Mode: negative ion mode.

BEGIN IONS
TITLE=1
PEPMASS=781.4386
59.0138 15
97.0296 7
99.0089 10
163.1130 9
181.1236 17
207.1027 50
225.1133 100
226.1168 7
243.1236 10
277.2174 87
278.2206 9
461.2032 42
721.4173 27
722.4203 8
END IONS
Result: Neutral losses: C2H4O2 to 721.4173. Peaks explained: 721.4173 C39H61O12-, 461.2032 C21H33O11-, 277.2174 C18H29O2-, 225.1133 C12H17O4-, 207.1027 C12H15O3-, 181.1236 C11H17O2-. Tentative composition C41H65O14-. Confidence 0.58. Energy setting: 27.5.

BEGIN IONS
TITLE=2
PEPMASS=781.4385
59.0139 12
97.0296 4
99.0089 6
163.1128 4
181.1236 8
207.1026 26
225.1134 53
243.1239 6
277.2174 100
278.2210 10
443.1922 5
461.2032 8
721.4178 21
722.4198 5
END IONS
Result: Neutral losses: C2H4O2 to 721.4178. Fragments: 277.2174 C18H29O2-, 225.1134 C12H17O4-. Tentative composition C41H65O14-. Confidence 0.58. Energy setting: 27.5.

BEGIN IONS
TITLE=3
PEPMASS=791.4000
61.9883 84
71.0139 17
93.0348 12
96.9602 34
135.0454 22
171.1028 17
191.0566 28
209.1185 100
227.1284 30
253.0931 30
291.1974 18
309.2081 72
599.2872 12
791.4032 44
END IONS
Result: By mass alone: 171.1028 C9H15O3-, 93.0348 C6H5O-, 71.0139 C3H3O2-. Energy setting: 27.5.

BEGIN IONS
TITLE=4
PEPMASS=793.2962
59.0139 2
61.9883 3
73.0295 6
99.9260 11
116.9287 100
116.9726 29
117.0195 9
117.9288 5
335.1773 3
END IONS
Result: By mass alone: 117.0195 C4H5O4-, 73.0295 C3H5O2-. Energy setting: 27.5.

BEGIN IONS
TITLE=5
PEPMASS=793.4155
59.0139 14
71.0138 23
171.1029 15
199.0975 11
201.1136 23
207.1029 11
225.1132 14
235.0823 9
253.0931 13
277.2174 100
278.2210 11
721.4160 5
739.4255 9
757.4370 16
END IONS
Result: By mass alone: 171.1029 C9H15O3-, 71.0138 C3H3O2-, 59.0139 C2H3O2-. Energy setting: 27.5.

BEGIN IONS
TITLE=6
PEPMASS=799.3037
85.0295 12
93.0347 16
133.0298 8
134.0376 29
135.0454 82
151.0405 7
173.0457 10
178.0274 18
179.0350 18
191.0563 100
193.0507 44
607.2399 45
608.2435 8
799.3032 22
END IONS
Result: By mass alone: 173.0457 C7H9O5-, 93.0347 C6H5O-, 85.0295 C4H5O2-. Often a marker: 93.0347 (phenolate); isomers are possible. Energy setting: 27.5.

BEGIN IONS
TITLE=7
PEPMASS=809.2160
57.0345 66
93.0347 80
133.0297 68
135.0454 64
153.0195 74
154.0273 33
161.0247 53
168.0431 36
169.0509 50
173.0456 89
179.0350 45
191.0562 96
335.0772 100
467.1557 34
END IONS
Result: Main product ions: 335.0772 C16H15O8-, 191.0562 C7H11O6-, 173.0456 C7H9O5-. Tentative composition C36H41O21-. Confidence 0.66. Energy setting: 27.5.

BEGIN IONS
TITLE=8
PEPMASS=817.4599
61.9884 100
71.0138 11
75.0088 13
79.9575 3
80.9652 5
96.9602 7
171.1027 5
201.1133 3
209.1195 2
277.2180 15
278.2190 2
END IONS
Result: By mass alone: 75.0088 C2H3O3-, 71.0138 C3H3O2-. Energy setting: 27.5.

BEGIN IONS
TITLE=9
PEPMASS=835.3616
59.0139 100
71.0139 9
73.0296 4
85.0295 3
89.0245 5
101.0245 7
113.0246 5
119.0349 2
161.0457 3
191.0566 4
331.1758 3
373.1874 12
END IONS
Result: Assigned ions: 373.1874 C18H29O8-, 101.0245 C4H5O3-, 71.0139 C3H3O2-, 59.0139 C2H3O2-. Tentative composition C38H59O20-. Confidence 0.57. Energy setting: 27.5.

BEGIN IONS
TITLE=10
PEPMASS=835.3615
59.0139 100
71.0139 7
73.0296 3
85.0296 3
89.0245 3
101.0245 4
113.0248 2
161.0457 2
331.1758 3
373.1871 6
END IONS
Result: Fragment formulas: 373.1871 C18H29O8-, 101.0245 C4H5O3-, 71.0139 C3H3O2-, 59.0139 C2H3O2-. Tentative composition C38H59O20-. Confidence 0.57. Energy setting: 27.5.

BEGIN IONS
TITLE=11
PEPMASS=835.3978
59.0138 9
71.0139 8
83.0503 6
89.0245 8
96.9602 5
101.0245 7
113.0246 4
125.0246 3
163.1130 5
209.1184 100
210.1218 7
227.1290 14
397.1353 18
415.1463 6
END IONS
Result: By mass alone: 89.0245 C3H5O3-, 71.0139 C3H3O2-, 59.0138 C2H3O2-. Energy setting: 27.5.

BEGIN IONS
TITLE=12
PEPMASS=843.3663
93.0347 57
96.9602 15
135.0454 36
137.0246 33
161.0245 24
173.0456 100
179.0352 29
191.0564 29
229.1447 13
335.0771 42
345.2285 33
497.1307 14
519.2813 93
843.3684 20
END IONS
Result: By mass alone: 93.0347 C6H5O-. Often a marker: 93.0347 (phenolate); isomers are possible. Energy setting: 27.5.

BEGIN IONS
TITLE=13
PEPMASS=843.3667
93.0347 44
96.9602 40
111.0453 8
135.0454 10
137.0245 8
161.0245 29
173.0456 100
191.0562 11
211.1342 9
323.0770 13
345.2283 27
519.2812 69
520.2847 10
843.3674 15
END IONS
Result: By mass alone: 137.0245 C7H5O3-, 111.0453 C6H7O2-, 93.0347 C6H5O-. Often a marker: 93.0347 (phenolate); isomers are possible. Energy setting: 27.5.

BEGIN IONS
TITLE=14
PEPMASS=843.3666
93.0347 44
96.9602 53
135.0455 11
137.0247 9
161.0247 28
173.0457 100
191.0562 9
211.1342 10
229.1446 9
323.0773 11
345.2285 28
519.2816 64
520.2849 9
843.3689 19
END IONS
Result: By mass alone: 93.0347 C6H5O-. Often a marker: 93.0347 (phenolate); isomers are possible. Energy setting: 27.5.

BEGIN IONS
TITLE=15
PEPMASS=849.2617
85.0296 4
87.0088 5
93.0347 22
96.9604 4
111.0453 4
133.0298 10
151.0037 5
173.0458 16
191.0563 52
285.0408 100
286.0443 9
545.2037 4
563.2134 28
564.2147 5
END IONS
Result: By mass alone: 173.0458 C7H9O5-, 93.0347 C6H5O-. Often a marker: 93.0347 (phenolate); isomers are possible. Energy setting: 27.5.

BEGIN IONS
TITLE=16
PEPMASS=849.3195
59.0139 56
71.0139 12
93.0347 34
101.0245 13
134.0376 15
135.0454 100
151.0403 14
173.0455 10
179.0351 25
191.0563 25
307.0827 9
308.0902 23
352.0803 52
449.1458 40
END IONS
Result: Fragment formulas: 449.1458 C22H25O10-, 191.0563 C7H11O6-, 179.0351 C9H7O4-, 135.0454 C8H7O2-, 93.0347 C6H5O-, 59.0139 C2H3O2-. Tentative composition C41H53O19-. Confidence 0.76. Energy setting: 27.5.

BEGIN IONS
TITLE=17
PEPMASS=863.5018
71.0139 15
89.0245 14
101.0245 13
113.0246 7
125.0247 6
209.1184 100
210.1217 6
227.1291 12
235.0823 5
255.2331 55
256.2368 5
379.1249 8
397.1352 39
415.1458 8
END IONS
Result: Assigned ions: 397.1352 C15H25O12-, 255.2331 C16H31O2-, 209.1184 C12H17O3-. Tentative composition C43H75O17-. Confidence 0.62. Energy setting: 27.5.

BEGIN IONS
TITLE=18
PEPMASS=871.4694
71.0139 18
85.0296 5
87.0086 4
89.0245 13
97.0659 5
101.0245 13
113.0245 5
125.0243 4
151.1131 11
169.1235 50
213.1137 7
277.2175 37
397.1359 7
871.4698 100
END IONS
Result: By mass alone: 169.1235 C10H17O2-, 89.0245 C3H5O3-, 71.0139 C3H3O2-. Often a marker: 89.0245 (lactate); isomers are possible. Energy setting: 27.5.

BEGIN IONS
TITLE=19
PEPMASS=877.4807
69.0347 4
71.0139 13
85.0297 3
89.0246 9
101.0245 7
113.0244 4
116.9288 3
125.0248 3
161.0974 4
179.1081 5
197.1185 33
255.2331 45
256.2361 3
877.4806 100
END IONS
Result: Peaks explained: 255.2331 C16H31O2-, 197.1185 C11H17O3-, 89.0246 C3H5O3-, 71.0139 C3H3O2-. Tentative composition C43H73O18-. Confidence 0.59. Energy setting: 27.5.

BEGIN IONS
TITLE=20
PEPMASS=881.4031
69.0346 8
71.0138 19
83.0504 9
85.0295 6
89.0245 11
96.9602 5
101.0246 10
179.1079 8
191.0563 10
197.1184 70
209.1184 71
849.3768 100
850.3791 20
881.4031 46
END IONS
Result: Neutral losses: CH4O to 849.3768. By mass alone: 101.0246 C4H5O3-, 89.0245 C3H5O3-, 71.0138 C3H3O2-. Energy setting: 27.5.

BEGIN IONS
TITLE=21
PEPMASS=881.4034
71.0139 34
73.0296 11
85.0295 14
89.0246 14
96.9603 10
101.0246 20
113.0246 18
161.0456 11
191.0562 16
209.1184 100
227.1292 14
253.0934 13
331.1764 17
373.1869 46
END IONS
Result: Fragments: 373.1869 C18H29O8-, 331.1764 C16H27O7-, 209.1184 C12H17O3-, 113.0246 C5H5O3-, 101.0246 C4H5O3-, 71.0139 C3H3O2-. Tentative composition C40H65O21-. Confidence 0.76. Energy setting: 27.5.

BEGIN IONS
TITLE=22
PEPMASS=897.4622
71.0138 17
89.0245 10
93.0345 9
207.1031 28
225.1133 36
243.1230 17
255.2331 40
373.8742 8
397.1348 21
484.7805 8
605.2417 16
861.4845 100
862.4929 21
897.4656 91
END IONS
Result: By mass alone: 93.0345 C6H5O-, 89.0245 C3H5O3-, 71.0138 C3H3O2-. Energy setting: 27.5.

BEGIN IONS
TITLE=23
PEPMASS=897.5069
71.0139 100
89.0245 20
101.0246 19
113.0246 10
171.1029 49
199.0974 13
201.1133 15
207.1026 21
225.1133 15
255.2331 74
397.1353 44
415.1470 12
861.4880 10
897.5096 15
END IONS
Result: Neutral losses: 2 H2O to 861.4880. Assigned ions: 255.2331 C16H31O2-, 71.0139 C3H3O2-. C43H77O19-; most likely C43H78O19 as [M-H]-. No structure assigned. Confidence 0.80. Energy setting: 27.5.

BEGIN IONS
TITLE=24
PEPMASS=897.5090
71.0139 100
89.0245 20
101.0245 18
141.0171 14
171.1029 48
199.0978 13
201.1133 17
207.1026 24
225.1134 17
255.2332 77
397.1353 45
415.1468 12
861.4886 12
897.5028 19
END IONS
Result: Neutral losses: 2 H2O to 861.4886. Fragment formulas: 255.2332 C16H31O2-, 171.1029 C9H15O3-, 71.0139 C3H3O2-. C43H77O19-; most likely C43H78O19 as [M-H]-. No structure assigned. Confidence 0.80. Energy setting: 27.5.

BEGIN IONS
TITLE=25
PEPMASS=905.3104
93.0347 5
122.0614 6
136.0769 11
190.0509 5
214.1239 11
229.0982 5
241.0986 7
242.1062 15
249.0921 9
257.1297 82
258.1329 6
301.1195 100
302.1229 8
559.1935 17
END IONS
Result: By mass alone: 136.0769 C8H10NO-, 122.0614 C7H8NO-. Energy setting: 27.5.

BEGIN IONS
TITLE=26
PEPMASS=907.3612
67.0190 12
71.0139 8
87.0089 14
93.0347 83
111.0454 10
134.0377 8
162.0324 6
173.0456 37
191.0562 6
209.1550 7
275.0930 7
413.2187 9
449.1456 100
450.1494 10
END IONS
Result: Assigned ions: 449.1456 C22H25O10-, 173.0456 C7H9O5-, 93.0347 C6H5O-, 87.0089 C3H3O3-. Tentative composition C44H59O20-. Confidence 0.77. Energy setting: 27.5.

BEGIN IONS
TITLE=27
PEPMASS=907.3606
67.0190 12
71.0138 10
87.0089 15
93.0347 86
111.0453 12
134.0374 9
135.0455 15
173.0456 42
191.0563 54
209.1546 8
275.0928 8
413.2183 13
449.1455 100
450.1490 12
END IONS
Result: Peaks explained: 449.1455 C22H25O10-, 191.0563 C7H11O6-, 173.0456 C7H9O5-, 93.0347 C6H5O-. Tentative composition C44H59O20-. Confidence 0.77. Energy setting: 27.5.

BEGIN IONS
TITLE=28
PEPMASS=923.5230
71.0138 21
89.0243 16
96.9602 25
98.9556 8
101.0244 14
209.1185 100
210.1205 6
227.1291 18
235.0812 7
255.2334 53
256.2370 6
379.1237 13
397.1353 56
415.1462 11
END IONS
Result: By mass alone: 101.0244 C4H5O3-, 89.0243 C3H5O3-, 71.0138 C3H3O2-. Often a marker: 89.0243 (lactate); isomers are possible. Energy setting: 27.5.

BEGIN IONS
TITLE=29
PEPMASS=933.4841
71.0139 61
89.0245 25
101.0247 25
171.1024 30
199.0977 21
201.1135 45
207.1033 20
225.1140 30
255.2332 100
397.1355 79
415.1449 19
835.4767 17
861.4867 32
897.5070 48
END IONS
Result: Neutral losses: HCl to 897.5070. By mass alone: 101.0247 C4H5O3-, 89.0245 C3H5O3-, 71.0139 C3H3O2-. Often a marker: 89.0245 (lactate); isomers are possible. Energy setting: 27.5.

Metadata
Source given for the study: Juncus setchuensis
Mass spectrometer: Q Exactive
Project: Reference metabolome of Juncus setchuensis, several tissues, redundant spectra removed
